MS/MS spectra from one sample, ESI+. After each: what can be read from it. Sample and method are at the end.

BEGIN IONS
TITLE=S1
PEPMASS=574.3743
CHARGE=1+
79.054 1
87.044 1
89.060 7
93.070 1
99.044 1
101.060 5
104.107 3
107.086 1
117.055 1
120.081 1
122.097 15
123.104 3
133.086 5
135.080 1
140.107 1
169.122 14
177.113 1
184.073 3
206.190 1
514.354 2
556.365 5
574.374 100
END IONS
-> Ion formula probably C33H52NO7+. This scan alone may not settle the call. Eluted at 6.8 min.
Peak assignments: 574.374 C33H52NO7+ (precursor) | 556.365 C33H50NO6+ | 514.354 C31H48NO5+ | 206.190 C14H24N+ | 184.073 C9H12O4+• | 169.122 C10H17O2+ | 140.107 C8H14NO+ | 135.080 C9H11O+ | 122.097 C8H12N+ | 120.081 C8H10N+ | 117.055 C5H9O3+ | 107.086 C8H11+ | 104.107 C5H14NO+ | 101.060 C5H9O2+ | 99.044 C5H7O2+ | 93.070 C7H9+ | 87.044 C4H7O2+ | 79.054 C6H7+

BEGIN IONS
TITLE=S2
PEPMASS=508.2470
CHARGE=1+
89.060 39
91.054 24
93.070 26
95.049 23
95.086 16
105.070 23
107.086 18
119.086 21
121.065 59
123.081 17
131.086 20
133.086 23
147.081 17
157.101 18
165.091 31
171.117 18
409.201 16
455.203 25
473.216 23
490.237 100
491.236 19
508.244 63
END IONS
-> Precursor loses H2O to 490.237. Small ions: 171.117 C13H15+, 165.091 C10H13O2+, 157.101 C12H13+, 133.086 C6H13O3+, 131.086 C10H11+, 123.081 C8H11O+, 121.065 C8H9O+, 119.086 C9H11+, 107.086 C8H11+, 105.070 C8H9+, 95.086 C7H11+, 95.049 C6H7O+, 93.070 C7H9+, 91.054 C7H7+, 89.060 C4H9O2+. Possible markers: 133.086 (polyethylene glycol unit), 91.054 (benzyl or tropylium), 89.060 (polyethylene glycol unit). Candidate ion formulas, none certain: C25H38N3O6S+ 0.08. Eluted at 6.8 min.

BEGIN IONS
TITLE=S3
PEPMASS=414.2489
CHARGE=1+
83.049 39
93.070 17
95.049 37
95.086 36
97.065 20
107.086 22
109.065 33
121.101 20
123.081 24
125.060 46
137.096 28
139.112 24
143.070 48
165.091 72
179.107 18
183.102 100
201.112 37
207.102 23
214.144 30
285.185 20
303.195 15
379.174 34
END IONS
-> Ion C21H36NO7+, likely [M+H]+ of C21H35NO7; structure open. Eluted at 6.8 min.
Peak assignments: 303.195 C19H27O3+ | 285.185 C19H25O2+ | 214.144 C11H20NO3+ | 207.102 C12H15O3+ | 201.112 C10H17O4+ | 183.102 C10H15O3+ | 179.107 C11H15O2+ | 165.091 C10H13O2+ | 143.070 C7H11O3+ | 139.112 C9H15O+ | 137.096 C9H13O+ | 125.060 C7H9O2+ | 123.081 C8H11O+ | 121.101 C9H13+ | 109.065 C7H9O+ | 107.086 C8H11+ | 97.065 C6H9O+ | 95.086 C7H11+ | 95.049 C6H7O+ | 93.070 C7H9+ | 83.049 C5H7O+

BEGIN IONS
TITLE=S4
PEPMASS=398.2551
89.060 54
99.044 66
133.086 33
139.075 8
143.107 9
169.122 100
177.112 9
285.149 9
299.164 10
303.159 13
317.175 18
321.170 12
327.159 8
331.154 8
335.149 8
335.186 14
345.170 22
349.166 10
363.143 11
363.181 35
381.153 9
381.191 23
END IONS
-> Small ions: 169.122 C10H17O2+, 143.107 C8H15O2+, 139.075 C8H11O2+, 133.086 C6H13O3+, 99.044 C5H7O2+, 89.060 C4H9O2+. Possible markers: 133.086 (polyethylene glycol unit), 89.060 (polyethylene glycol unit). Candidate ion formulas, none certain: C21H36NO6+ 0.13. Eluted at 6.8 min.

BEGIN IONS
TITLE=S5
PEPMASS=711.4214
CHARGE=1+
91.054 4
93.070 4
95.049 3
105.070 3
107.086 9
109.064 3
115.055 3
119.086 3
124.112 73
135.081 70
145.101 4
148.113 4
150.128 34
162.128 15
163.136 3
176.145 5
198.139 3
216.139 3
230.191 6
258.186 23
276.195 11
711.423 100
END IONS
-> Small ions: 162.128 C11H16N+, 150.128 C10H16N+, 135.081 C9H11O+, 124.112 C8H14N+, 107.086 C8H11+, 93.070 C7H9+, 91.054 C7H7+. Eluted at 6.9 min.

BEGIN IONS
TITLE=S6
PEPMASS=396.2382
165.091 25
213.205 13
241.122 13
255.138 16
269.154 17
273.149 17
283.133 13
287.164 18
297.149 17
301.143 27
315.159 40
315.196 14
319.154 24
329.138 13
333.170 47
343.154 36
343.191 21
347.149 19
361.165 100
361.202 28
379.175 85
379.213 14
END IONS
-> Ion C21H34NO6+, likely [M+NH4]+ of C21H30O6; structure open. Eluted at 6.9 min.
Peak assignments: 361.202 C21H29O5+ | 343.191 C21H27O4+ | 333.170 C19H25O5+ | 319.154 C18H23O5+ | 315.196 C20H27O3+ | 315.159 C19H23O4+ | 301.143 C18H21O4+ | 297.149 C19H21O3+ | 287.164 C18H23O3+ | 283.133 C18H19O3+ | 269.154 C18H21O2+ | 165.091 C10H13O2+

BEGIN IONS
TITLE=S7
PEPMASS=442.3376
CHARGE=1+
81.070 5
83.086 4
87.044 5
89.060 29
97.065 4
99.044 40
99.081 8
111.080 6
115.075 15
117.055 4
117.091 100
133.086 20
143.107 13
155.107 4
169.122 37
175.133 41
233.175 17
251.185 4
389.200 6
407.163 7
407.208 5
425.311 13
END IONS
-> [M+NH4]+ of C21H44O8; a weak lead is PPG (7), CC(O)COC(C)COC(C)COC(C)COC(C)COC(C)COC(C)CO or something close to it. Eluted at 7.0 min.
Peak assignments: 425.311 C21H45O8+ | 251.185 C12H27O5+ | 233.175 C12H25O4+ | 175.133 C9H19O3+ | 169.122 C10H17O2+ | 155.107 C9H15O2+ | 143.107 C8H15O2+ | 133.086 C6H13O3+ | 117.091 C6H13O2+ | 117.055 C5H9O3+ | 115.075 C6H11O2+ | 111.080 C7H11O+ | 99.081 C6H11O+ | 99.044 C5H7O2+ | 89.060 C4H9O2+ | 87.044 C4H7O2+ | 83.086 C6H11+ | 81.070 C6H9+
Chance of each structure for C21H44O8 [M+NH4]+: PPG (7), CC(O)COC(C)COC(C)COC(C)COC(C)COC(C)COC(C)CO 0.08 | OCCCOCCCOCCCOCCCOCCCOCCCOCCCO 0.03 | something else 0.89

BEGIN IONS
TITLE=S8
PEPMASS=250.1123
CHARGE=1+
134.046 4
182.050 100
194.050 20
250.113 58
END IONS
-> [M+H]+ of C11H15N5S; best candidate, uncertain: N-(3-methylbut-2-enyl)-2-methylsulfanyl-7H-purin-6-amine, CSc1nc(NCC=C(C)C)c2[nH]cnc2n1. Eluted at 7.0 min.
Peak assignments: 250.113 C11H16N5S+ (precursor) | 194.050 C7H8N5S+ | 182.050 C6H8N5S+
Chance of each structure for C11H15N5S [M+H]+: N-(3-methylbut-2-enyl)-2-methylsulfanyl-7H-purin-6-amine, CSc1nc(NCC=C(C)C)c2[nH]cnc2n1 0.61 | something else 0.39

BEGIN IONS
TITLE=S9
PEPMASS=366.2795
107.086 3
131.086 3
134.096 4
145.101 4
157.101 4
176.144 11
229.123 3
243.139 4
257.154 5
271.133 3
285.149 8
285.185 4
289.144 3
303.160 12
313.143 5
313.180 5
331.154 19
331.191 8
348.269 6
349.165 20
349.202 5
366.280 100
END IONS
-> Precursor loses H2O to 348.269. Small ions: 157.101 C12H13+, 145.101 C11H13+, 134.096 C9H12N+, 131.086 C10H11+, 107.086 C8H11+. Eluted at 7.1 min.

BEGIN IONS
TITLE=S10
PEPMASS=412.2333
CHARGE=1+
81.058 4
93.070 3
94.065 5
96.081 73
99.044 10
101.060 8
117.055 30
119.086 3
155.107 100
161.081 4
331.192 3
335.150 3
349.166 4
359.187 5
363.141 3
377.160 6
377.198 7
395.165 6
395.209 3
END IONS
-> Ion formula probably C21H34NO7+. Eluted at 7.1 min.
Peak assignments: 155.107 C9H15O2+ | 117.055 C5H9O3+ | 101.060 C5H9O2+ | 99.044 C5H7O2+

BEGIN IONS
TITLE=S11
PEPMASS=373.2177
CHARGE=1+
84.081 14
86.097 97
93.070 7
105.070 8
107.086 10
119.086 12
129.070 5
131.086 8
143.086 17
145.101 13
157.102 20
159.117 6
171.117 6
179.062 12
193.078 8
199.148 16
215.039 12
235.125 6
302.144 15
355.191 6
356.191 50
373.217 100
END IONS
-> Precursor loses NH3 to 356.191. Small ions: 171.117 C13H15+, 159.117 C12H15+, 157.102 C12H13+, 145.101 C11H13+, 143.086 C11H11+, 131.086 C10H11+, 129.070 C10H9+, 119.086 C9H11+, 107.086 C8H11+, 105.070 C8H9+, 93.070 C7H9+, 86.097 C5H12N+, 84.081 C5H10N+. Possible markers: 86.097 (leucine or isoleucine immonium). Eluted at 7.1 min.

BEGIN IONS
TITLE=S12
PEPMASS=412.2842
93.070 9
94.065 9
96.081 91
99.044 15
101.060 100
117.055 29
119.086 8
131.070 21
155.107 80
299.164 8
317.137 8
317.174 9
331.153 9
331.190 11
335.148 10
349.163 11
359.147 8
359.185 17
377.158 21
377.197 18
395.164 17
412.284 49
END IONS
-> Small ions: 155.107 C9H15O2+, 131.070 C6H11O3+, 119.086 C9H11+, 117.055 C5H9O3+, 101.060 C5H9O2+, 99.044 C5H7O2+, 96.081 C6H10N+, 94.065 C6H8N+, 93.070 C7H9+. Candidate ion formulas, none certain: C26H38NO3+ 0.27. Eluted at 7.1 min.

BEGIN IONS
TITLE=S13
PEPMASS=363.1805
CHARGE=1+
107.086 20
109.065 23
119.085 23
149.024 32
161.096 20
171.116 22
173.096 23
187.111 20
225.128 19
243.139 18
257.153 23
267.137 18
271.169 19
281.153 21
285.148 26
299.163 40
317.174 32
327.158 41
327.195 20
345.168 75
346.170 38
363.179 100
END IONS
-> Ion C20H27O6+, likely [M+H]+ of C20H26O6; structure open. Eluted at 7.1 min.
Peak assignments: 363.179 C20H27O6+ (precursor) | 257.153 C17H21O2+ | 243.139 C16H19O2+ | 225.128 C16H17O+ | 187.111 C13H15O+ | 173.096 C12H13O+ | 171.116 C13H15+ | 161.096 C11H13O+ | 149.024 C8H5O3+ | 119.085 C9H11+ | 109.065 C7H9O+ | 107.086 C8H11+

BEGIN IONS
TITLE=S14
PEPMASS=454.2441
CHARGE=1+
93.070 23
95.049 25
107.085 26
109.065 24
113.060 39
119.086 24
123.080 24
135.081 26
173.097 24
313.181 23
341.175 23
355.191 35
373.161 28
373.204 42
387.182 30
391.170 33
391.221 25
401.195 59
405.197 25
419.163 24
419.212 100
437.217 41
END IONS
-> Composition C23H36NO8+; not identified further. Eluted at 7.1 min.
Peak assignments: 437.217 C23H33O8+ | 401.195 C23H29O6+ | 387.182 C22H27O6+ | 355.191 C22H27O4+ | 341.175 C21H25O4+ | 313.181 C20H25O3+ | 173.097 C12H13O+ | 135.081 C9H11O+ | 123.080 C8H11O+ | 119.086 C9H11+ | 113.060 C6H9O2+ | 109.065 C7H9O+ | 107.085 C8H11+ | 95.049 C6H7O+ | 93.070 C7H9+

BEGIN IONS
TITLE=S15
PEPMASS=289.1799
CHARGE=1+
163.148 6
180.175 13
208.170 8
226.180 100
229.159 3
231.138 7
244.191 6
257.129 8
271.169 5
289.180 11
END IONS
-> Ion formula probably C18H25O3+. Much of the strong signal is not assigned to this ion. Eluted at 7.2 min.

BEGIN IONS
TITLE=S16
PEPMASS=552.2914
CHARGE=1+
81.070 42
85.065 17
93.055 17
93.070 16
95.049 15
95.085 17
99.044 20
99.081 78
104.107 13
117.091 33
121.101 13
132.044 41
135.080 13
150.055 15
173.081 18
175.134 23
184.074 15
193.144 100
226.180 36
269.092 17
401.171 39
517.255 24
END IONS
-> Precursor loses H2O + NH3 to 517.255. Small ions: 173.081 C8H13O4+, 135.080 C9H11O+, 121.101 C9H13+, 117.091 C6H13O2+, 104.107 C5H14NO+, 99.081 C6H11O+, 99.044 C5H7O2+, 95.085 C7H11+, 95.049 C6H7O+, 93.070 C7H9+, 93.055 C3H9O3+, 85.065 C5H9O+, 81.070 C6H9+. Candidate ion formulas, none certain: C27H42N3O9+ 0.30. Eluted at 7.2 min.

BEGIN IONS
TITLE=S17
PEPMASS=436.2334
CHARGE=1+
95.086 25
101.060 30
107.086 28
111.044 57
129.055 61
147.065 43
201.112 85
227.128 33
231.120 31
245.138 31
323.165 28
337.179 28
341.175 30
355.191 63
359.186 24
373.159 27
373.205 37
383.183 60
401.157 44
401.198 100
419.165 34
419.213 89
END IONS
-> Ion C23H34NO7+, likely [M+NH4]+ of C23H30O7; structure open. Eluted at 7.2 min.
Peak assignments: 359.186 C21H27O5+ | 355.191 C22H27O4+ | 341.175 C21H25O4+ | 337.179 C22H25O3+ | 323.165 C21H23O3+ | 245.138 C12H21O5+ | 227.128 C12H19O4+ | 201.112 C10H17O4+ | 147.065 C6H11O4+ | 129.055 C6H9O3+ | 111.044 C6H7O2+ | 107.086 C8H11+ | 101.060 C5H9O2+ | 95.086 C7H11+

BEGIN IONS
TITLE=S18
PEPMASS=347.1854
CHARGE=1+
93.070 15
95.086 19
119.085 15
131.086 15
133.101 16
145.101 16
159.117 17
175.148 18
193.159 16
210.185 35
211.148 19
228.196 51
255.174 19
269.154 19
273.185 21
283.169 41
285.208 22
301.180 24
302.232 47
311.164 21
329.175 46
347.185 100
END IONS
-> Composition C20H27O5+; not identified further. Eluted at 7.2 min.
Peak assignments: 347.185 C20H27O5+ (precursor) | 329.175 C20H25O4+ | 311.164 C20H23O3+ | 301.180 C19H25O3+ | 283.169 C19H23O2+ | 273.185 C18H25O2+ | 269.154 C18H21O2+ | 255.174 C18H23O+ | 211.148 C16H19+ | 193.159 C13H21O+ | 175.148 C13H19+ | 159.117 C12H15+ | 145.101 C11H13+ | 133.101 C10H13+ | 131.086 C10H11+ | 119.085 C9H11+ | 95.086 C7H11+ | 93.070 C7H9+

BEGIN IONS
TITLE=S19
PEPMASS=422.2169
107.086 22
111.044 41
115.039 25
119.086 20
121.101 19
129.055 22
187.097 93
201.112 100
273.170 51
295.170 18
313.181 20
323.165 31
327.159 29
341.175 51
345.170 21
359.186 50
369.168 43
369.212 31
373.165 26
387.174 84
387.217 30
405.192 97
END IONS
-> Ion C22H32NO7+, likely [M+NH4]+ of C22H28O7; structure open. This scan alone may not settle the call. Eluted at 7.2 min.
Peak assignments: 405.192 C22H29O7+ | 373.165 C21H25O6+ | 359.186 C21H27O5+ | 345.170 C20H25O5+ | 341.175 C21H25O4+ | 327.159 C20H23O4+ | 323.165 C21H23O3+ | 313.181 C20H25O3+ | 295.170 C20H23O2+ | 273.170 C14H25O5+ | 201.112 C10H17O4+ | 187.097 C9H15O4+ | 129.055 C6H9O3+ | 121.101 C9H13+ | 119.086 C9H11+ | 115.039 C5H7O3+ | 111.044 C6H7O2+ | 107.086 C8H11+

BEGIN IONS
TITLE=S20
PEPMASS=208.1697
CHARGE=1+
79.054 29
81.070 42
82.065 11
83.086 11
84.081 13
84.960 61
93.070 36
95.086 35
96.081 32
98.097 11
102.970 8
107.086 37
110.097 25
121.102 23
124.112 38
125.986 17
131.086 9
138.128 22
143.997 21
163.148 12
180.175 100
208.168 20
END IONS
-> Ion formula probably C13H22NO+. Eluted at 7.2 min.
Peak assignments: 208.168 C13H22NO+ (precursor) | 180.175 C12H22N+ | 163.148 C12H19+ | 138.128 C9H16N+ | 131.086 C10H11+ | 124.112 C8H14N+ | 121.102 C9H13+ | 110.097 C7H12N+ | 107.086 C8H11+ | 98.097 C6H12N+ | 96.081 C6H10N+ | 95.086 C7H11+ | 93.070 C7H9+ | 84.081 C5H10N+ | 83.086 C6H11+ | 82.065 C5H8N+ | 81.070 C6H9+ | 79.054 C6H7+
Chance of each structure for C13H23NO2 [M+H-H2O]+: 12-cyanododecanoic acid, N#CCCCCCCCCCCCC(=O)O 0.10 | something else 0.90

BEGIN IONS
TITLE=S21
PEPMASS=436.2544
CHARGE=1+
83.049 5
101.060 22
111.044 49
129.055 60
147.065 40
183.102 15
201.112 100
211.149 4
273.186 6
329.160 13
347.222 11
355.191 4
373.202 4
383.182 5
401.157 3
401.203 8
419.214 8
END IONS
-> [M+NH4]+ of C20H34O9, probably (AA-BD)2 linear, O=C(O)CCCCC(=O)OCCCCOC(=O)CCCCC(=O)OCCCCO. Class: Hydroxy acids and derivatives. Eluted at 7.2 min.
Peak assignments: 201.112 C10H17O4+ | 183.102 C10H15O3+ | 147.065 C6H11O4+ | 129.055 C6H9O3+ | 111.044 C6H7O2+ | 101.060 C5H9O2+ | 83.049 C5H7O+
Chance of each structure for C20H34O9 [M+NH4]+: (AA-BD)2 linear, O=C(O)CCCCC(=O)OCCCCOC(=O)CCCCC(=O)OCCCCO 0.80 | something else 0.20

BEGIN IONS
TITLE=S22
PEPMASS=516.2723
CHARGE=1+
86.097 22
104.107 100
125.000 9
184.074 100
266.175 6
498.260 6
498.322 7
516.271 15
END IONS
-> Tentatively the lipid LPC 17:5;O (C25H42NO8P, [M+H]+). Eluted at 7.3 min.
Peak assignments: 516.271 C25H43NO8P+ (precursor) | 266.175 C15H24NO3+ | 184.074 C5H15NO4P+ | 125.000 C2H6O4P+ | 104.107 C5H14NO+ | 86.097 C5H12N+

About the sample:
Source given for the study: Ocean Environmental Samples
Instrument: Q Exactive
Method: Q Exactive
Project: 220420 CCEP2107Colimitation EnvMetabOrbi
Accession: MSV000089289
